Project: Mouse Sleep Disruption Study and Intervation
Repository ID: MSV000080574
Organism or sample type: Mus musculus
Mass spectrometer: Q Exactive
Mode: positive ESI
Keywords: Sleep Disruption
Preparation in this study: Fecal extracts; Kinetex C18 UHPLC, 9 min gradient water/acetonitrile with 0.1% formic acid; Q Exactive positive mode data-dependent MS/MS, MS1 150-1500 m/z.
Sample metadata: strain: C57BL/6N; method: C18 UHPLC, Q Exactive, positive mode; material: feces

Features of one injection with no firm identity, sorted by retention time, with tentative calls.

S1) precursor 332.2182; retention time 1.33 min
MAIN PEAKS (>20%) | 86.0965 [C5H12N+] / 199.1804 [C11H23N2O+]
OTHER PEAKS (<20%) | 72.0811 [C4H10N+] / 149.0597 [C9H9O2+] / 227.1754 [C12H23N2O2+] / 84.0809 [C5H10N+] / 130.0863 [C6H12NO2+] / 70.0655 [C4H8N+] / 87.0998 / 136.0754 [C8H10NO+]
Result: [M+H]+ of C15H29N3O5; a weak lead is Leu-Ile-Ser, CCC(C)C(NC(=O)C(N)CC(C)C)C(=O)NC(CO)C(=O)O or something close to it.
Ranked candidates for C15H29N3O5 [M+H]+: 15% Leu-Leu-Ser, CC(C)CC(N)C(=O)NC(CC(C)C)C(=O)NC(CO)C(=O)O | 7% Ile-Leu-Ser, CCC(C)C(N)C(=O)NC(CC(C)C)C(=O)NC(CO)C(=O)O | 6% Leu-Ile-Ser, CCC(C)C(NC(=O)C(N)CC(C)C)C(=O)NC(CO)C(=O)O | 72% something else

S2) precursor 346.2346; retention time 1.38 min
MAIN PEAKS (>20%) | 86.0965 [C5H12N+] / 72.0810 [C4H10N+] / 199.1804 [C11H23N2O+] / 229.1182 [C10H17N2O4+]
OTHER PEAKS (<20%) | 201.1231 [C9H17N2O3+] / 227.1754 [C12H23N2O2+] / 70.0654 [C4H8N+] / 183.1127 [C9H15N2O2+] / 102.0549 [C4H8NO2+] / 304.1280
Result: [M+H]+ of C16H31N3O5; a weak lead is Leu-Thr-Ile, CCC(C)C(NC(=O)C(NC(=O)C(N)CC(C)C)C(C)O)C(=O)O or something close to it.

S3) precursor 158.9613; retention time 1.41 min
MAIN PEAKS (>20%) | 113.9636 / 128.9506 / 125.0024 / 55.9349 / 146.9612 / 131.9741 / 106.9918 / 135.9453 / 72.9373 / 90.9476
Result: Likely inorganic or metal-containing ion.

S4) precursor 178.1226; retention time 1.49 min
MAIN PEAKS (>20%) | 178.1225 [C11H16NO+ precursor] / 119.0491 [C8H7O+ from *CC(=O)c1ccccc1]
OTHER PEAKS (<20%) | 58.0656 [C3H8N+ dimethyliminium] / 91.0542 [C7H7+ loss of C4H9NO] / 128.9507 / 120.0524 / 146.9612 / 135.9451 / 59.0734 / 88.9683
Result: [M]+ of C11H16NO, probably trimethyl(phenacyl)azanium, C[N+](C)(C)CC(=O)c1ccccc1.
Ranked candidates for C11H16NO [M]+: 75% trimethyl(phenacyl)azanium, C[N+](C)(C)CC(=O)c1ccccc1 | 25% something else

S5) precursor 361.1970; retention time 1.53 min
MAIN PEAKS (>20%) | 200.1279 [C10H18NO3+] / 307.1643 [C16H23N2O4+ loss of 3 H2O] / 325.1752 [C16H25N2O5+ loss of 2 H2O] / 343.1862 [C16H27N2O6+ loss of H2O]
OTHER PEAKS (<20%) | 164.1069 [C10H14NO+] / 116.0705 [C5H10NO2+] / 218.1386 [C10H20NO4+] / 86.0965 [C5H12N+] / 201.1313 / 229.1546 [C11H21N2O3+]
Result: Likely formula C16H28N2O7 ([M+H]+, ion C16H29N2O7+). Class: Carboxylic acids and derivatives.

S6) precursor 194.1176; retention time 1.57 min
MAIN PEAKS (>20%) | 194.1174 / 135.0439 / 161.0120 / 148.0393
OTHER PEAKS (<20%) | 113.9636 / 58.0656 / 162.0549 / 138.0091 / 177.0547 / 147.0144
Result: Likely formula C11H15NO2 ([M+H]+, ion C11H16NO2+).

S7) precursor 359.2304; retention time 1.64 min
MAIN PEAKS (>20%) | 86.0965 [C5H12N+] / 72.0811 [C4H10N+] / 70.0654 [C4H8N+] / 132.1019 [C6H14NO2+]
OTHER PEAKS (<20%) | 118.0862 [C5H12NO2+] / 182.1290 [C9H16N3O+] / 183.1129 [C9H15N2O2+] / 215.1393 [C10H19N2O3+] / 199.1803 [C11H23N2O+] / 197.1285 [C10H17N2O2+]
Result: [M+H]+ of C16H30N4O5; a weak lead is Gln-Val-Leu, CC(C)CC(NC(=O)C(NC(=O)C(N)CCC(N)=O)C(C)C)C(=O)O or something close to it.
Ranked candidates for C16H30N4O5 [M+H]+: 18% Gln-Val-Leu, CC(C)CC(NC(=O)C(NC(=O)C(N)CCC(N)=O)C(C)C)C(=O)O | 10% Gln-Val-Ile, CCC(C)C(NC(=O)C(NC(=O)C(N)CCC(N)=O)C(C)C)C(=O)O | 5% Gln-Leu-Val, CC(C)CC(NC(=O)C(N)CCC(N)=O)C(=O)NC(C(=O)O)C(C)C | 67% something else

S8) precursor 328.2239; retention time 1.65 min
MAIN PEAKS (>20%) | 116.0706 [C5H10NO2+] / 86.0965 [C5H12N+] / 185.1648 [C10H21N2O+] / 72.0811 [C4H10N+] / 70.0655 [C4H8N+] / 213.1597 [C11H21N2O2+]
OTHER PEAKS (<20%) | 136.0757 [C8H10NO+] / 264.0178 / 282.0281 / 186.1685
Result: [M+H]+ of C16H29N3O4; a weak lead is Leu-Val-Pro, CC(C)CC(N)C(=O)NC(C(=O)N1CCCC1C(=O)O)C(C)C or something close to it.
Ranked candidates for C16H29N3O4 [M+H]+: 10% Ile-Val-Pro, CCC(C)C(N)C(=O)NC(C(=O)N1CCCC1C(=O)O)C(C)C | 8% Val-Ile-Pro, CCC(C)C(NC(=O)C(N)C(C)C)C(=O)N1CCCC1C(=O)O | 6% Leu-Val-Pro, CC(C)CC(N)C(=O)NC(C(=O)N1CCCC1C(=O)O)C(C)C | 4% Val-Leu-Pro, CC(C)CC(NC(=O)C(N)C(C)C)C(=O)N1CCCC1C(=O)O | 72% something else

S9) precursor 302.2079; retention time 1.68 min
MAIN PEAKS (>20%) | 157.1336 [C8H17N2O+] / 86.0965 [C5H12N+] / 185.1284 [C9H17N2O2+]
OTHER PEAKS (<20%) | 158.1372 / 72.0810 [C4H10N+] / 100.0505 [C3H6N3O+] / 87.0997 / 70.0654 [C4H8N+] / 118.0862 [C5H12NO2+] / 84.0809 [C5H10N+]
Result: [M+H]+ of C14H27N3O4; a weak lead is Ala-Ile-Val, CCC(C)C(NC(=O)C(C)N)C(=O)NC(C(=O)O)C(C)C or something close to it.
Ranked candidates for C14H27N3O4 [M+H]+: 57% Ala-Ile-Val, CCC(C)C(NC(=O)C(C)N)C(=O)NC(C(=O)O)C(C)C | 6% Ala-Leu-Val, CC(C)CC(NC(=O)C(C)N)C(=O)NC(C(=O)O)C(C)C | 37% something else

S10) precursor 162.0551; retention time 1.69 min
MAIN PEAKS (>20%) | 162.0550 [C9H8NO2+ precursor]
OTHER PEAKS (<20%) | 139.9821 / 134.0600 [C8H8NO+ loss of CO] / 144.0444 [C9H6NO+ loss of H2O] / 116.0494 [C8H6N+ loss of CH2O2] / 84.9598 / 116.9661 / 80.9453 / 105.0335 [C7H5O+ loss of C2H3NO] / 148.0395 [C8H6NO2+ loss of CH2]
Result: Likely formula C9H7NO2 ([M+H]+, ion C9H8NO2+).
Ranked candidates for C9H7NO2 [M+H]+: 13% 2,4-Quinolinediol, Oc1cc(O)c2ccccc2n1 | 4% 2,3-dihydroisoquinoline-1,4-dione, O=C1CNC(=O)c2ccccc21 | 3% quinoline-2,6-diol, Oc1ccc2nc(O)ccc2c1 | 3% 1,2-dihydroisoquinoline-3,4-dione, O=C1NCc2ccccc2C1=O | 77% something else

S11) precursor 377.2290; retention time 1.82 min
MAIN PEAKS (>20%) | 323.1963 [C17H27N2O4+ loss of 3 H2O] / 86.0965 [C5H12N+] / 164.1071 [C10H14NO+] / 200.1254 / 324.1993 / 70.0655 [C4H8N+]
OTHER PEAKS (<20%) | 166.1227 [C10H16NO+] / 72.0811 [C4H10N+] / 277.1907 [C16H25N2O2+] / 359.2177 [C17H31N2O6+ loss of H2O]
Result: Likely formula C17H32N2O7 ([M+H]+, ion C17H33N2O7+).

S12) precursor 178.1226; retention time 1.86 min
MAIN PEAKS (>20%) | 178.1226 [C11H16NO+ precursor] / 119.0491 [C8H7O+ from *CC(=O)c1ccccc1]
OTHER PEAKS (<20%) | 58.0656 [C3H8N+ dimethyliminium] / 123.0440 / 91.0542 [C7H7+ loss of C4H9NO] / 161.0597 / 128.9507 / 120.0525 / 151.0752 / 146.9613
Result: [M]+ of C11H16NO, probably trimethyl(phenacyl)azanium, C[N+](C)(C)CC(=O)c1ccccc1. A better scan would help confirm this.
Ranked candidates for C11H16NO [M]+: 72% trimethyl(phenacyl)azanium, C[N+](C)(C)CC(=O)c1ccccc1 | 28% something else

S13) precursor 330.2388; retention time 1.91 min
MAIN PEAKS (>20%) | 86.0965 [C5H12N+] / 185.1648 [C10H21N2O+] / 72.0810 [C4H10N+] / 213.1597 [C11H21N2O2+]
OTHER PEAKS (<20%) | 70.0654 [C4H8N+] / 186.1684 / 84.0808 [C5H10N+] / 87.0997 / 129.1021 / 231.1702 [C11H23N2O3+ loss of C5H9NO]
Result: Likely formula C16H31N3O4 ([M+H]+, ion C16H32N3O4+).
Ranked candidates for C16H31N3O4 [M+H]+: 11% Leu-Val-Val, CC(C)CC(N)C(=O)NC(C(=O)NC(C(=O)O)C(C)C)C(C)C | 5% Ile-Val-Val, CCC(C)C(N)C(=O)NC(C(=O)NC(C(=O)O)C(C)C)C(C)C | 5% Val-Ile-Val, CCC(C)C(NC(=O)C(N)C(C)C)C(=O)NC(C(=O)O)C(C)C | 3% Val-Leu-Val, CC(C)CC(NC(=O)C(N)C(C)C)C(=O)NC(C(=O)O)C(C)C | 76% something else

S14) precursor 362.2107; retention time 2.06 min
MAIN PEAKS (>20%) | 86.0965 [C5H12N+] / 72.0811 [C4H10N+] / 120.0807 / 70.0654 [C4H8N+] / 116.0706 [C5H10NO2+] / 185.1648 [C10H21N2O+]
OTHER PEAKS (<20%) | 219.1492 [C13H19N2O+] / 84.0808 [C5H10N+] / 213.1596 [C11H21N2O2+] / 129.1021
Result: Likely formula C16H31N3O4S ([M+H]+, ion C16H32N3O4S+).

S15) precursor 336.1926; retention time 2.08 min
MAIN PEAKS (>20%) | 143.1177 [C7H15N2O+] / 72.0811 [C4H10N+] / 171.1128 [C8H15N2O2+] / 125.0960 [C8H13O+] / 166.0863 [C9H12NO2+] / 120.0807 / 86.0965 [C5H12N+]
OTHER PEAKS (<20%) | 123.0439 [C7H7O2+] / 175.0754 [C11H11O2+] / 70.0654 [C4H8N+]
Result: [M+H]+ of C17H25N3O4; a weak lead is Ala-Val-Phe, CC(N)C(=O)NC(C(=O)NC(Cc1ccccc1)C(=O)O)C(C)C or something close to it. Class: Polypeptides.
Ranked candidates for C17H25N3O4 [M+H]+: 25% Ala-Val-Phe, CC(N)C(=O)NC(C(=O)NC(Cc1ccccc1)C(=O)O)C(C)C | 7% Val-Ala-Phe, CC(NC(=O)C(N)C(C)C)C(=O)NC(Cc1ccccc1)C(=O)O | 68% something else

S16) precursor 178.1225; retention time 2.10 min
MAIN PEAKS (>20%) | 178.1226 [C11H16NO+ precursor] / 119.0491 [C8H7O+ from *CC(=O)c1ccccc1]
OTHER PEAKS (<20%) | 58.0656 [C3H8N+ dimethyliminium] / 91.0542 [C7H7+ loss of C4H9NO] / 120.0524 / 128.9506 / 146.9615 / 135.9450
Result: [M]+ of C11H16NO, probably trimethyl(phenacyl)azanium, C[N+](C)(C)CC(=O)c1ccccc1. A better scan would help confirm this.
Ranked candidates for C11H16NO [M]+: 72% trimethyl(phenacyl)azanium, C[N+](C)(C)CC(=O)c1ccccc1 | 28% something else

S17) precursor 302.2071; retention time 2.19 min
MAIN PEAKS (>20%) | 143.1178 [C7H15N2O+] / 86.0965 [C5H12N+] / 171.1127 [C8H15N2O2+]
OTHER PEAKS (<20%) | 132.1018 [C6H14NO2+] / 75.0555 [C2H7N2O+] / 144.1215 / 87.0997 / 70.0654 [C4H8N+] / 189.1232 [C8H17N2O3+] / 120.0807
Result: [M+H]+ of C14H27N3O4; a weak lead is Gly-Leu-Ile, CCC(C)C(NC(=O)C(CC(C)C)NC(=O)CN)C(=O)O or something close to it.
Ranked candidates for C14H27N3O4 [M+H]+: 17% Gly-Ile-Ile, CCC(C)C(NC(=O)C(NC(=O)CN)C(C)CC)C(=O)O | 5% Gly-Leu-Ile, CCC(C)C(NC(=O)C(CC(C)C)NC(=O)CN)C(=O)O | 4% Gly-Ile-Leu, CCC(C)C(NC(=O)CN)C(=O)NC(CC(C)C)C(=O)O | 74% something else

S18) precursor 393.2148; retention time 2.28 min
MAIN PEAKS (>20%) | 86.0965 [C5H12N+] / 136.0757 [C8H10NO+] / 235.1441 [C13H19N2O2+] / 72.0811 [C4H10N+] / 120.0807 / 70.0655 [C4H8N+]
OTHER PEAKS (<20%) | 263.1393 [C14H19N2O3+] / 234.1233 [C12H16N3O2+] / 199.1440 [C10H19N2O2+] / 84.0808 [C5H10N+]
Result: [M+H]+ of C19H28N4O5; a weak lead is Asn-Leu-Phe, CC(C)CC(NC(=O)C(N)CC(N)=O)C(=O)NC(Cc1ccccc1)C(=O)O or something close to it. Class: Polypeptides.

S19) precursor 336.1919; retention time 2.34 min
MAIN PEAKS (>20%) | 86.0965 [C5H12N+] / 120.0807 / 177.1022 [C10H13N2O+] / 166.0863 [C9H12NO2+]
OTHER PEAKS (<20%) | 70.0654 [C4H8N+] / 72.0810 [C4H10N+] / 223.1077 [C11H15N2O3+] / 171.1126 [C8H15N2O2+] / 84.0809 [C5H10N+] / 132.1019 [C6H14NO2+]
Result: [M+H]+ of C17H25N3O4; a weak lead is Ile-Gly-Phe, CCC(C)C(N)C(=O)NCC(=O)NC(Cc1ccccc1)C(=O)O or something close to it. Class: Polypeptides.
Ranked candidates for C17H25N3O4 [M+H]+: 59% Ile-Gly-Phe, CCC(C)C(N)C(=O)NCC(=O)NC(Cc1ccccc1)C(=O)O | 15% Leu-Gly-Phe, CC(C)CC(N)C(=O)NCC(=O)NC(Cc1ccccc1)C(=O)O | 26% something else

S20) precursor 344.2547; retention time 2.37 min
MAIN PEAKS (>20%) | 86.0965 [C5H12N+] / 185.1648 [C10H21N2O+] / 72.0810 [C4H10N+] / 213.1597 [C11H21N2O2+]
OTHER PEAKS (<20%) | 199.1804 [C11H23N2O+] / 186.1683 / 245.1857 [C12H25N2O3+ loss of C5H9NO] / 87.0997 / 227.1753 [C12H23N2O2+] / 231.1703 [C11H23N2O3+]
Result: [M+H]+ of C17H33N3O4; a weak lead is Val-Leu-Ile, CCC(C)C(NC(=O)C(CC(C)C)NC(=O)C(N)C(C)C)C(=O)O or something close to it.
Ranked candidates for C17H33N3O4 [M+H]+: 6% Val-Ile-Ile, CCC(C)C(NC(=O)C(NC(=O)C(N)C(C)C)C(C)CC)C(=O)O | 4% Val-Ile-Leu, CCC(C)C(NC(=O)C(N)C(C)C)C(=O)NC(CC(C)C)C(=O)O | 3% Val-Leu-Ile, CCC(C)C(NC(=O)C(CC(C)C)NC(=O)C(N)C(C)C)C(=O)O | 87% something else

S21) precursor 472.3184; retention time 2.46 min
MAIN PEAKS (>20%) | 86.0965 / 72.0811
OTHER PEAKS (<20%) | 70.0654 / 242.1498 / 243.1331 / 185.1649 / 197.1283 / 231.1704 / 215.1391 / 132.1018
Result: Small ions: 86.0965 C5H12N+, 72.0811 C4H10N+, 70.0654 C4H8N+. Possible markers: 86.0965 (leucine or isoleucine immonium), 70.0654 (proline immonium). No confident formula. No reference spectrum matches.

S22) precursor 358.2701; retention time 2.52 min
MAIN PEAKS (>20%) | 86.0965 [C5H12N+] / 199.1805 [C11H23N2O+]
OTHER PEAKS (<20%) | 227.1755 [C12H23N2O2+] / 200.1840 / 87.0998 / 245.1860 [C12H25N2O3+] / 70.0655
Result: Likely formula C18H35N3O4 ([M+H]+, ion C18H36N3O4+).
Ranked candidates for C18H35N3O4 [M+H]+: 15% Leu-leu-leu, CC(C)CC(N)C(=O)NC(CC(C)C)C(=O)NC(CC(C)C)C(=O)O | 4% Ile-Ile-Ile, CCC(C)C(N)C(=O)NC(C(=O)NC(C(=O)O)C(C)CC)C(C)CC | 81% something else

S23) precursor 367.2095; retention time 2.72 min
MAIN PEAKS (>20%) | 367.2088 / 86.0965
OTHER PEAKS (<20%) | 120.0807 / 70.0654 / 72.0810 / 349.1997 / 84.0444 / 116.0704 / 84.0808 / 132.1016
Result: Precursor loses H2O to 349.1997. Small ions: 116.0704 C5H10NO2+, 86.0965 C5H12N+, 84.0808 C5H10N+, 84.0444 C4H6NO+, 72.0810 C4H10N+, 70.0654 C4H8N+. Possible markers: 86.0965 (leucine or isoleucine immonium), 84.0444 (glutamate or glutamine fragment), 70.0654 (proline immonium). No confident formula. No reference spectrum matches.

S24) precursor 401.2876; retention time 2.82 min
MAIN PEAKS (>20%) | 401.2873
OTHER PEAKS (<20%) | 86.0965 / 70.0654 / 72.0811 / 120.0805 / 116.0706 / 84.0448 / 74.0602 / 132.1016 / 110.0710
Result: Small ions: 116.0706 C5H10NO2+, 86.0965 C5H12N+, 84.0448 C4H6NO+, 74.0602 C3H8NO+, 72.0811 C4H10N+, 70.0654 C4H8N+. Possible markers: 86.0965 (leucine or isoleucine immonium), 70.0654 (proline immonium). No confident formula. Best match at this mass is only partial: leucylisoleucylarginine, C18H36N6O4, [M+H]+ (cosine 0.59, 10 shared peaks).

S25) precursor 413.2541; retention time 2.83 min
MAIN PEAKS (>20%) | 413.2516 [C23H33N4O3+ precursor] / 131.0703 [C6H11O3+] / 86.0965 [C5H12N+] / 59.0496 [C3H7O+] / 70.0654 [C4H8N+] / 72.0810 [C4H10N+] / 120.0806
OTHER PEAKS (<20%) | 301.1518 / 116.0706 [C5H10NO2+] / 219.1497 [C13H19N2O+]
Result: Best ion formula, uncertain: C23H33N4O3+. This ion alone may not settle the call.

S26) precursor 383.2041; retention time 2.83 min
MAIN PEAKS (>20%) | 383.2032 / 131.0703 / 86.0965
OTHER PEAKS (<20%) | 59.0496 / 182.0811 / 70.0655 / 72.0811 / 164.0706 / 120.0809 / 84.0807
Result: Small ions: 86.0965 C5H12N+, 84.0807 C5H10N+, 72.0811 C4H10N+, 70.0655 C4H8N+, 59.0496 C3H7O+. Possible markers: 86.0965 (leucine or isoleucine immonium), 84.0807 (lysine or pipecolate immonium), 70.0655 (proline immonium). No confident formula. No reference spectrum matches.

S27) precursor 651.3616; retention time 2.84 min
MAIN PEAKS (>20%) | 86.0965 [C5H12N+] / 341.1859 [C20H25N2O3+] / 311.1744 [C19H23N2O2+] / 359.1966 [C20H27N2O4+] / 264.1227 [C14H18NO4+] / 116.0706 [C5H10NO2+] / 369.1808 [C21H25N2O4+] / 212.1280 [C11H18NO3+] / 387.1913 [C21H27N2O5+] / 120.0807
Result: Best ion formula, uncertain: C32H51N4O10+.

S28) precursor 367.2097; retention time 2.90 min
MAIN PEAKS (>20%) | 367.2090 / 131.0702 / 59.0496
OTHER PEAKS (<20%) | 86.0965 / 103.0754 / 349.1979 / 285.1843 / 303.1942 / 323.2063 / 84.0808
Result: Precursor loses H2O to 349.1979, CH2O2 + H2O to 303.1942. Small ions: 86.0965 C5H12N+, 84.0808 C5H10N+, 59.0496 C3H7O+. Possible markers: 86.0965 (leucine or isoleucine immonium). No confident formula. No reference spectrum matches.

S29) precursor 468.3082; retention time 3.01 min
MAIN PEAKS (>20%) | 156.0768 [C6H10N3O2+] / 110.0712 [C5H8N3+] / 468.3071 [C24H42N3O6+ precursor] / 86.0965 [C5H12N+]
OTHER PEAKS (<20%) | 344.1731 / 70.0655 [C4H8N+] / 72.0811 [C4H10N+] / 157.0805 / 116.0707 [C5H10NO2+] / 120.0808
Result: Likely formula C24H41N3O6 ([M+H]+, ion C24H42N3O6+). A better scan would help confirm this.

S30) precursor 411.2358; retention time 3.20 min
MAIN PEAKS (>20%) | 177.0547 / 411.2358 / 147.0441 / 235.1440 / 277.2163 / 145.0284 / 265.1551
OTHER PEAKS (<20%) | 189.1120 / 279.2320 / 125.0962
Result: No confident formula. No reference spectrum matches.

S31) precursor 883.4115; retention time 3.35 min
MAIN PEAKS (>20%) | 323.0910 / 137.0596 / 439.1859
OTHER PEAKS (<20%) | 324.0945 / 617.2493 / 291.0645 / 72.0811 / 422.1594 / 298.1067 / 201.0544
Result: Small ions: 72.0811 C4H10N+. No confident formula. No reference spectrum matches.

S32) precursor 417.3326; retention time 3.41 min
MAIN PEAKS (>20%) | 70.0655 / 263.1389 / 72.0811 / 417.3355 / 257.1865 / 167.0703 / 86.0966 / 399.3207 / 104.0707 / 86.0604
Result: Precursor loses H2O to 399.3207. Small ions: 104.0707 C4H10NO2+, 86.0966 C5H12N+, 86.0604 C4H8NO+, 72.0811 C4H10N+, 70.0655 C4H8N+. Possible markers: 86.0966 (leucine or isoleucine immonium), 70.0655 (proline immonium). No confident formula. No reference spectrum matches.

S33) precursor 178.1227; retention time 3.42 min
MAIN PEAKS (>20%) | 178.1227 [C11H16NO+ precursor] / 119.0492 [C8H7O+ loss of C3H9N] / 58.0656 [C3H8N+]
OTHER PEAKS (<20%) | 145.0284 / 91.0543 [C7H7+ loss of C4H9NO] / 117.0335 / 120.0524 / 147.0441 / 146.0318 / 149.0596
Result: Likely formula C11H16NO ([M]+, ion C11H16NO+). A better scan would help confirm this.
Ranked candidates for C11H16NO [M]+: 23% (3-formylphenyl)methyl-trimethylazanium, C[N+](C)(C)Cc1cccc(C=O)c1 | 13% trimethyl(phenacyl)azanium, C[N+](C)(C)CC(=O)c1ccccc1 | 8% (2-formylphenyl)methyl-trimethylazanium, C[N+](C)(C)Cc1ccccc1C=O | 3% (4-formylphenyl)methyl-trimethylazanium, C[N+](C)(C)Cc1ccc(C=O)cc1 | 53% something else

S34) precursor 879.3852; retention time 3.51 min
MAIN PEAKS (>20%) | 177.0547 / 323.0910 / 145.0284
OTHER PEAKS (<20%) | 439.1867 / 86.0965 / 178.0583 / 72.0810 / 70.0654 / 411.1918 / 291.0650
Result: Small ions: 86.0965 C5H12N+, 72.0810 C4H10N+, 70.0654 C4H8N+. No confident formula. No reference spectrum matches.
